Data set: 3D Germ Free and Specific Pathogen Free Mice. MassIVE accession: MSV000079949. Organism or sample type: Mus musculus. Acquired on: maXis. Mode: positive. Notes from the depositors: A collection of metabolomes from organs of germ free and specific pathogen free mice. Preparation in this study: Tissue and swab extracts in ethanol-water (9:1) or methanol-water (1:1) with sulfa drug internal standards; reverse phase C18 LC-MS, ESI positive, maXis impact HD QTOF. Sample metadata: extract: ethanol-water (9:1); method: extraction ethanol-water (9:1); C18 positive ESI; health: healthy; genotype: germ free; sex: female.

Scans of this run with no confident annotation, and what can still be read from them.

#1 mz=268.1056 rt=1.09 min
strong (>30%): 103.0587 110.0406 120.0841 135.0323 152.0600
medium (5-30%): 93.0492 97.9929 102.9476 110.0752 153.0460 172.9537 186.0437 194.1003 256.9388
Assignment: The ion is C10H14N5O4+. A better scan would help confirm this. Some main peaks are unassigned, so the spectrum may be mixed.

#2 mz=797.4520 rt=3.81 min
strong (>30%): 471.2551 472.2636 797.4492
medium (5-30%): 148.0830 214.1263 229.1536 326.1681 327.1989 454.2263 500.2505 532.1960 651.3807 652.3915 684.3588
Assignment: Tentative composition C35H61N10O11+. A better scan would help confirm this. Estimated probability 0.72.
Fragment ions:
797.4492: precursor
229.1536: C11H21N2O3+

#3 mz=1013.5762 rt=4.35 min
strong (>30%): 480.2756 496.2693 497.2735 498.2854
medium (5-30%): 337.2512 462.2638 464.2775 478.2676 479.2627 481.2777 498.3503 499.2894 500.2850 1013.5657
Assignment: Tentative composition C52H89N2O13S2+. Another ion of the same compound would help confirm this. Estimated probability 0.87.
Fragment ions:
462.2638: C29H36NO4+

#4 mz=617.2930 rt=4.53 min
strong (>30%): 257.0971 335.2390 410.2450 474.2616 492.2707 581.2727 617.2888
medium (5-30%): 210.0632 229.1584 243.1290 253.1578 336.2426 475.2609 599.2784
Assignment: Precursor loses 2 H2O to 581.2727. No confident formula. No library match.

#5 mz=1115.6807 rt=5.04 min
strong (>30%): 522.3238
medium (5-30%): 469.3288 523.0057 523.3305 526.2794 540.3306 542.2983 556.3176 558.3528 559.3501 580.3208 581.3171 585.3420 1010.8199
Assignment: Tentative composition C58H103N2O14S2+. Another ion of the same compound would help confirm this. Some main peaks are unassigned, so the spectrum may be mixed.

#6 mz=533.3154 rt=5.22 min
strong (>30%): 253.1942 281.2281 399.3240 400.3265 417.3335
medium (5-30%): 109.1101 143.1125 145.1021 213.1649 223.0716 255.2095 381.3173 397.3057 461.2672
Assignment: The ion is C27H49O8S+. Some main peaks are unassigned, so the spectrum may be mixed.

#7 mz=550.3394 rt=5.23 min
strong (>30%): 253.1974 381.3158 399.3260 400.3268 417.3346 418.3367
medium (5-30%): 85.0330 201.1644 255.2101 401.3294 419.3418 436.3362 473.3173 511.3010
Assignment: The ion is C27H52NO8S+.

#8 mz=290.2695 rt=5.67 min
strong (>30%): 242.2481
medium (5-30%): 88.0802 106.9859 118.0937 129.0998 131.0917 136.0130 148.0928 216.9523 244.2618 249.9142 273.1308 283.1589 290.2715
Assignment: Tentative composition C16H36NO3+.

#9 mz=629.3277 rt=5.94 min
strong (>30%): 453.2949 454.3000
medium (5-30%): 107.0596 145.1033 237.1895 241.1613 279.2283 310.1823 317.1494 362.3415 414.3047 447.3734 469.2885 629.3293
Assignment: Precursor loses C6H8O6 to 453.2949. Small ions: 107.0596 C6H7N2+. No confident formula. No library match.

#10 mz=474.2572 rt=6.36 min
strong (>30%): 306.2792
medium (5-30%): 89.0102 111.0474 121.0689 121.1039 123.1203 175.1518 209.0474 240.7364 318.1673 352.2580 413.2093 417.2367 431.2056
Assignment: Tentative composition C21H42NNaO7P+. Another ion of the same compound would help confirm this.

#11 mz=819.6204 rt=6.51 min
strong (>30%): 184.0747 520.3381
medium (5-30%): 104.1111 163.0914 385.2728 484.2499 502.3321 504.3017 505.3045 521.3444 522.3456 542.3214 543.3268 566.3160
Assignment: Tentatively the lipid PC 36:2;O (C44H84NO9P, [M+NH4]+). Estimated probability 0.60.
Fragment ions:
520.3381: C26H51NO7P+
505.3045: C24H46N2O7P+
502.3321: C26H49NO6P+
184.0747: C12H10NO+

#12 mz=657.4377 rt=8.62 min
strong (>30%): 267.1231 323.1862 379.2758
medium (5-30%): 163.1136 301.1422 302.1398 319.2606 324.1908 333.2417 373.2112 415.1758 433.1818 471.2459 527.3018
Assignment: Tentatively CC(C)(C)c1cc(CCC(=O)OCC(CO)(CO)COC(=O)CCc2cc(C(C)(C)C)c(O)c(C(C)(C)C)c2)cc(C(C)(C)C)c1O (C39H60O8, [M+H]+). Class: Benzene and substituted derivatives. A better scan would help confirm this. Estimated probability 0.56.
Possible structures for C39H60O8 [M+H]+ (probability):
CC(C)(C)c1cc(CCC(=O)OCC(CO)(CO)COC(=O)CCc2cc(C(C)(C)C)c(O)c(C(C)(C)C)c2)cc(C(C)(C)C)c1O (0.56)
CC(C)(C)c1cc(CCC(=O)OCC(C)(COC(=O)CCc2cc(C(C)(C)C)c(O)c(C(C)(C)C)c2)C(O)O)cc(C(C)(C)C)c1O (0.05)
something else (0.39)
Fragment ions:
527.3018: C31H43O7+
415.1758: C23H27O7+
333.2417: C21H33O3+
323.1862: C18H27O5+
301.1422: C18H21O4+
267.1231: C14H19O5+

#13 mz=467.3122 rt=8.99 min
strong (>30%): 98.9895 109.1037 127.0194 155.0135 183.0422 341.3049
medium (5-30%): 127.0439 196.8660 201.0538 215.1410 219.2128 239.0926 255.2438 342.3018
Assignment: Tentative composition C23H48O7P+.

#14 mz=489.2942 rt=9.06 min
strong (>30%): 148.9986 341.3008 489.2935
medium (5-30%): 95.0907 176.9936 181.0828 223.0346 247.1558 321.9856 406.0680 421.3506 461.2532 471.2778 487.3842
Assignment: Tentative composition C23H47NaO7P+. Another ion of the same compound would help confirm this.

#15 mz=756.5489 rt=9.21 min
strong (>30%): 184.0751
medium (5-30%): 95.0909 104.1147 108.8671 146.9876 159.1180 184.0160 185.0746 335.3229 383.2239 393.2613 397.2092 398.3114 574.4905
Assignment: C42H79NO8P+; most likely C42H78NO8P as [M+H]+. No structure assigned. Class: Glycerophospholipids. A better scan would help confirm this. Estimated probability 0.78.
Fragment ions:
393.2613: C23H37O5+
184.0751: C12H10NO+
184.0160: C7H7NO3P+

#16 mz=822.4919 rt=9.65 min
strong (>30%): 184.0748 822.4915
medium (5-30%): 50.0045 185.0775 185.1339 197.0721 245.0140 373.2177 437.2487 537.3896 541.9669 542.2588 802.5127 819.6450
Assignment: Tentative composition C44H73NO11P+. Estimated probability 0.58.
Fragment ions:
822.4915: precursor
537.3896: C28H58O7P+
437.2487: C31H33O2+
373.2177: C26H29O2+
184.0748: C12H10NO+
